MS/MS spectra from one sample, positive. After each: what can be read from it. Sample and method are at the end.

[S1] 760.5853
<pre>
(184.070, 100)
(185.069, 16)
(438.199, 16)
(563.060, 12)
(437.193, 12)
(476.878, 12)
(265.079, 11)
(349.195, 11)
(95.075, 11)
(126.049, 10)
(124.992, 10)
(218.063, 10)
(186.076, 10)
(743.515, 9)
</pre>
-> Composition C42H83NO8P+; not identified further. Retention 373 s.

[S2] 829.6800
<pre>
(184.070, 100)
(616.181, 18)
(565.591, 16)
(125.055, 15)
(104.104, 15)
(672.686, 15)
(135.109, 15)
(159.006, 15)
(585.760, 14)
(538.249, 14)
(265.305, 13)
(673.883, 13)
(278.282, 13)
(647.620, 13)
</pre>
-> Tentative composition C47H94N2O7P+. Retention 409 s.

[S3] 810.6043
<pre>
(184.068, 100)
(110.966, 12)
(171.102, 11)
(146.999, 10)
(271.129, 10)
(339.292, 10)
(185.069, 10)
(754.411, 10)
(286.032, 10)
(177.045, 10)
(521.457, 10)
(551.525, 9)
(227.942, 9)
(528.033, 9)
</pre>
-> Tentative composition C46H85NO8P+. Some main peaks are unassigned, so the spectrum may be mixed. Retention 418 s.

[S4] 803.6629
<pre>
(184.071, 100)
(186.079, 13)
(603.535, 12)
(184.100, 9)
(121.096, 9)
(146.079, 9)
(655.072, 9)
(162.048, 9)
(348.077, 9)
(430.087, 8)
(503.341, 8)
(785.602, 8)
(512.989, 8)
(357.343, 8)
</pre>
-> Tentative composition C45H92N2O7P+. Retention 431 s.

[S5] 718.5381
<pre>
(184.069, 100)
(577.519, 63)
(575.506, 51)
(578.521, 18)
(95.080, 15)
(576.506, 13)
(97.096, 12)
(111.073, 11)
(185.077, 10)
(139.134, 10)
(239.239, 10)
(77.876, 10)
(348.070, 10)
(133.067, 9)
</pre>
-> Mass differences fit C2H8NO4P to 577.519. Composition C39H77NO8P+; not identified further. Retention 464 s.

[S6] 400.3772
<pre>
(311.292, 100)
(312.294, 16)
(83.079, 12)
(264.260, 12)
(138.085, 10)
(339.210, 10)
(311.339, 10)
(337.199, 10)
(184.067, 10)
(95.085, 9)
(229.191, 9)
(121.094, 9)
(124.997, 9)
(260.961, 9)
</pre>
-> Tentative composition C24H50NO3+. Retention 488 s.

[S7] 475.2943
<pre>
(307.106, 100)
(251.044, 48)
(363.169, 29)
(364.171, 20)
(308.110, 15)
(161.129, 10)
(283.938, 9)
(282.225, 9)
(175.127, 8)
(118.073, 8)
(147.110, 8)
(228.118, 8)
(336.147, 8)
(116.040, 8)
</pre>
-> Fragments: 363.169 C22H23N2O3+, 307.106 C18H15N2O3+, 161.129 C7H17N2O2+. Tentative composition C30H39N2O3+. Retention 497 s.

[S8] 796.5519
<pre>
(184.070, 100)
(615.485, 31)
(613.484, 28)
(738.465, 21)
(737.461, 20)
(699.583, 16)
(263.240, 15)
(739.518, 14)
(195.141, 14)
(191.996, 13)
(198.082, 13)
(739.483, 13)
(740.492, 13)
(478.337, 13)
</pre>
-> Mass differences fit C4H8 to 740.492. Tentative composition C44H79NO9P+. A better scan would help confirm this. Retention 501 s.

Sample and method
Organism listed for the study: Homo sapiens
MS platform: maXis
Preparation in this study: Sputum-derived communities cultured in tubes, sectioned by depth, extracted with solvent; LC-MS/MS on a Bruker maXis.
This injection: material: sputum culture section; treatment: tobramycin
Title: 3D WinCF Tubes
